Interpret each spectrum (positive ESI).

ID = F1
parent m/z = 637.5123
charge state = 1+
84.081: 24 (C5H10N+)
129.102: 100 (C6H13N2O+)
147.112: 10 (C6H15N2O2+)
334.239: 17 (C23H30N2+•)
337.247: 16 (C19H33N2O3+)
352.250: 17
355.256: 20
437.371: 26
496.443: 18
637.511: 38 (C37H69N2O6+ precursor)
ID: Likely formula C37H68N2O6 ([M+H]+, ion C37H69N2O6+). RT 23.6 min.

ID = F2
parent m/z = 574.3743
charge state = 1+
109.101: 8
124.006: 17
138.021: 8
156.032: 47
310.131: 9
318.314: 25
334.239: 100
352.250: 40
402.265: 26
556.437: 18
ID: Low-mass fragments fit 109.101 C8H13+. Ranked ion formulas (unconfirmed): C30H56NO7S+ (94% of fragment height). RT 23.6 min.

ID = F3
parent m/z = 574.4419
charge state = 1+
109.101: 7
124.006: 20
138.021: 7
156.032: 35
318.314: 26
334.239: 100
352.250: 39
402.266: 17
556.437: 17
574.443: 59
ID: Composition C33H61NNaO5+; not identified further. This ion alone may not settle the call. RT 23.7 min.

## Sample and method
Organism or sample type: Postechiella marina
MS platform: Q Exactive Plus
Preparation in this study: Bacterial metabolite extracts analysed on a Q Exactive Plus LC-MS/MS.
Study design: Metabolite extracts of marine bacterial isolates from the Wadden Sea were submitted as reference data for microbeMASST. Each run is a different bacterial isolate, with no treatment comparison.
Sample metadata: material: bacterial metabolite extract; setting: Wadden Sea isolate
Dataset: microbeMASST submission MPI Bremen
